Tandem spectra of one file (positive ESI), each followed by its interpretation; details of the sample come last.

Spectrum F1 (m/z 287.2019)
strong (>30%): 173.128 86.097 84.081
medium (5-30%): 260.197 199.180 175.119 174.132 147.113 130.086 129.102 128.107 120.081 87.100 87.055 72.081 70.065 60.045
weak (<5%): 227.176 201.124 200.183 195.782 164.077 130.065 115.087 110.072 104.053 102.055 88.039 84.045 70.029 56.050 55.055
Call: Small ions: 87.055 C3H7N2O+, 86.097 C5H12N+, 84.081 C5H10N+, 72.081 C4H10N+, 70.065 C4H8N+, 60.045 C2H6NO+. Commonly read as 86.097 (leucine or isoleucine immonium), 84.081 (lysine or pipecolate immonium), 70.065 (proline immonium), though other structures fit. No confident formula. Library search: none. Eluted at 161 s.

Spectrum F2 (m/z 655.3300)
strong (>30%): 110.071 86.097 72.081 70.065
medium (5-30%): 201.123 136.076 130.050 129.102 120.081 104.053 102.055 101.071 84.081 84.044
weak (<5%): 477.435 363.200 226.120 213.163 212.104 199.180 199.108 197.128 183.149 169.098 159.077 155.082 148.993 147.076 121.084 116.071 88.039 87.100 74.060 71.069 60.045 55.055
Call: Small ions: 136.076 C8H10NO+, 130.050 C5H8NO3+, 129.102 C6H13N2O+, 120.081 C8H10N+, 110.071 C5H8N3+, 102.055 C4H8NO2+, 101.071 C4H9N2O+, 86.097 C5H12N+, 84.081 C5H10N+, 84.044 C4H6NO+, 72.081 C4H10N+, 70.065 C4H8N+. Commonly read as 120.081 (phenylalanine immonium), 110.071 (histidine immonium), 86.097 (leucine or isoleucine immonium), though other structures fit. No confident formula. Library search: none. Eluted at 195 s.

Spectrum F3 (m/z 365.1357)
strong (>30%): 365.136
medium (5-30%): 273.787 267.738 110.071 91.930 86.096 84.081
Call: Small ions: 110.071 C5H8N3+, 86.096 C5H12N+, 84.081 C5H10N+. Commonly read as 110.071 (histidine immonium), 86.096 (leucine or isoleucine immonium), 84.081 (lysine or pipecolate immonium), though other structures fit. No confident formula. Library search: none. Eluted at 269 s.

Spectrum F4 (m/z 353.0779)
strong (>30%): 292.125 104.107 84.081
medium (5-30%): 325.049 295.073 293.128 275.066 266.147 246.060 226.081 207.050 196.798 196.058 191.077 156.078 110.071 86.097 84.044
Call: Small ions: 110.071 C5H8N3+, 104.107 C5H14NO+, 86.097 C5H12N+, 84.081 C5H10N+, 84.044 C4H6NO+. Commonly read as 104.107 (choline), 84.081 (lysine or pipecolate immonium), though other structures fit. No confident formula. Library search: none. Eluted at 13 s.

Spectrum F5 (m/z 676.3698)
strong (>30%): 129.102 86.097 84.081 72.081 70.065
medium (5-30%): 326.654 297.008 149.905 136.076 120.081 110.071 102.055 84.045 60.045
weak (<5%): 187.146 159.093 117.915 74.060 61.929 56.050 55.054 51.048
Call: Small ions: 136.076 C8H10NO+, 120.081 C8H10N+, 110.071 C5H8N3+, 102.055 C4H8NO2+, 86.097 C5H12N+, 84.081 C5H10N+, 84.045 C4H6NO+, 72.081 C4H10N+, 70.065 C4H8N+, 60.045 C2H6NO+. Commonly read as 136.076 (tyrosine immonium), 120.081 (phenylalanine immonium), 110.071 (histidine immonium), though other structures fit. No confident formula. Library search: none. Eluted at 328 s.

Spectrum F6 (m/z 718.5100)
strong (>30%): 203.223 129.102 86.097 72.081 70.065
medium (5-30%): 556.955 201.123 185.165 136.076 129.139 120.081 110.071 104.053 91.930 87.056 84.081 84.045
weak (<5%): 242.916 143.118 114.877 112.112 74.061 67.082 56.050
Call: Small ions: 136.076 C8H10NO+, 129.139 C7H17N2+, 129.102 C6H13N2O+, 120.081 C8H10N+, 110.071 C5H8N3+, 87.056 C3H7N2O+, 86.097 C5H12N+, 84.081 C5H10N+, 84.045 C4H6NO+, 72.081 C4H10N+, 70.065 C4H8N+. Commonly read as 120.081 (phenylalanine immonium), 86.097 (leucine or isoleucine immonium), 84.081 (lysine or pipecolate immonium), though other structures fit. No confident formula. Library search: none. Eluted at 225 s.

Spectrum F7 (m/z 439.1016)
strong (>30%): 439.102 [C17H20N4O8P+ precursor] 341.126 [C17H17N4O4+ (loss of H3PO4)] 129.102 [C6H13N2O+] 120.081 [C8H10N+] 86.097 [C5H12N+] 84.081 [C5H10N+] 72.081 [C4H10N+] 70.066 [C4H8N+]
medium (5-30%): 421.089 405.100 396.097 [C16H19N3O7P+ (loss of HNCO)] 382.349 323.110 310.219 306.010 304.135 243.088 [C12H11N4O2+] 201.124 141.102 [C7H13N2O+] 136.076 [C8H10NO+] 136.062 110.071 [C5H8N3+] 102.055 [C4H8NO2+] 99.044 [C5H7O2+] 88.039 [C3H6NO2+] 84.044 [C4H6NO+] 74.060 [C3H8NO+] 71.981 63.920 60.045 [C2H6NO+] 52.903
Call: C17H20N4O8P+; most likely C17H19N4O8P as [M+H]+. No structure assigned. A better scan would help confirm this. Eluted at 124 s.
Structure candidates, most likely first: Cc1cc2nc3c(O)nc(=O)nc-3n(CC(O)C(O)C3COP(=O)(O)O3)c2cc1C as [M+H]+, p=0.14; flavin mononucleotide, Cc1cc2nc3c(O)nc(=O)nc-3n(CC(O)C(O)C(O)COP(=O)(O)O)c2cc1C as [M+H-H2O]+, p=0.03; something else, p=0.83

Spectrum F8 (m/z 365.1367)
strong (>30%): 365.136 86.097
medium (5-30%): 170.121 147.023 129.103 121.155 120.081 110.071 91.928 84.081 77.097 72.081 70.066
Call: Small ions: 129.103 C6H13N2O+, 120.081 C8H10N+, 110.071 C5H8N3+, 86.097 C5H12N+, 84.081 C5H10N+, 72.081 C4H10N+, 70.066 C4H8N+. Commonly read as 120.081 (phenylalanine immonium), 110.071 (histidine immonium), 86.097 (leucine or isoleucine immonium), though other structures fit. No confident formula. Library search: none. Eluted at 239 s.

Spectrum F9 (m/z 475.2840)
strong (>30%): 457.274 [C23H41N2O5S+ (loss of H2O)] 179.049 162.022 [C5H8NO3S+] 76.022 [C2H6NS+]
medium (5-30%): 279.232 [C18H31O2+] 169.122 [C10H17O2+] 169.068 [C9H13OS+] 151.058 [C9H11S+] 144.011 [C5H6NO2S+] 129.102 [C6H13N2O+] 127.112 [C8H15O+] 120.081 [C8H10N+] 116.017 [C4H6NOS+] 110.071 86.097 [C5H12N+] 84.081 [C5H10N+] 84.045 [C4H6NO+] 72.081 [C4H10N+] 70.065 [C4H8N+] 67.055 [C5H7+] 57.070 [C4H9+]
weak (<5%): 383.827 297.712 293.194 128.049 123.117 109.102 [C8H13+] 105.906 95.085 81.070 58.065
Call: Tentative composition C23H43N2O6S+. Eluted at 287 s.

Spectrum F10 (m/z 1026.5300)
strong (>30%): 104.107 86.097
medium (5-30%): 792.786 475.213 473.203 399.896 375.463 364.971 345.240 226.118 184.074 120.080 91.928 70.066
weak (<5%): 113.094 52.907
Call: Small ions: 120.080 C8H10N+, 104.107 C5H14NO+, 86.097 C5H12N+, 70.066 C4H8N+. Commonly read as 104.107 (choline), though other structures fit. No confident formula. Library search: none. Eluted at 383 s.

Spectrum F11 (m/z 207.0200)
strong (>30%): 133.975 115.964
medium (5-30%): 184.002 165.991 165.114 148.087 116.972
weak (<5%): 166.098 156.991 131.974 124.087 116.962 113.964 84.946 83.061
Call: No confident formula. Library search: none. Eluted at 510 s.

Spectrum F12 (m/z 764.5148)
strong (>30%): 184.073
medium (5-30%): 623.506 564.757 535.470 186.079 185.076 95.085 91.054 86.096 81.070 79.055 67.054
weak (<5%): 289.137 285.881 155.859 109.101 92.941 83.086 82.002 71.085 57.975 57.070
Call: Small ions: 95.085 C7H11+, 91.054 C7H7+, 86.096 C5H12N+, 81.070 C6H9+, 79.055 C6H7+, 67.054 C5H7+. No confident formula. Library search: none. Eluted at 527 s.

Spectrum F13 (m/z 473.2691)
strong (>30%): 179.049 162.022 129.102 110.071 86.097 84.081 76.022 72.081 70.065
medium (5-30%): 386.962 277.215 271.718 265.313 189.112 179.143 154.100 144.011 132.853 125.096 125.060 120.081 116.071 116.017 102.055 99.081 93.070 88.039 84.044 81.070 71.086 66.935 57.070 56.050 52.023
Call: Small ions: 129.102 C6H13N2O+, 125.096 C8H13O+, 125.060 C7H9O2+, 120.081 C8H10N+, 116.071 C5H10NO2+, 110.071 C5H8N3+, 102.055 C4H8NO2+, 99.081 C6H11O+, 93.070 C7H9+, 88.039 C3H6NO2+, 86.097 C5H12N+, 84.081 C5H10N+, 84.044 C4H6NO+, 81.070 C6H9+, 72.081 C4H10N+, 71.086 C5H11+, 70.065 C4H8N+, 57.070 C4H9+, 56.050 C3H6N+. Commonly read as 120.081 (phenylalanine immonium), 110.071 (histidine immonium), 86.097 (leucine or isoleucine immonium), though other structures fit. Tentative formulas, best first: C24H37N6O2S+, score 0.09. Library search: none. Eluted at 270 s.

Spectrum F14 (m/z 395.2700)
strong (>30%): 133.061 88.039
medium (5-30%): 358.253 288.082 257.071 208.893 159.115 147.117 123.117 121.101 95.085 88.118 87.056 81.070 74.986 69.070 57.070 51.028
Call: Small ions: 147.117 C11H15+, 123.117 C9H15+, 121.101 C9H13+, 95.085 C7H11+, 88.039 C3H6NO2+, 87.056 C3H7N2O+, 81.070 C6H9+, 69.070 C5H9+, 57.070 C4H9+. No confident formula. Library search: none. Eluted at 390 s.

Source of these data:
Source: Mus musculus
MS platform: Q Exactive
Extract: methanol-water (1:1)
Method: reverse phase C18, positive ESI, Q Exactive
Material: duodenum
Study: ABX 3D Mouse Plates 1-16
Tags: 3DMouse
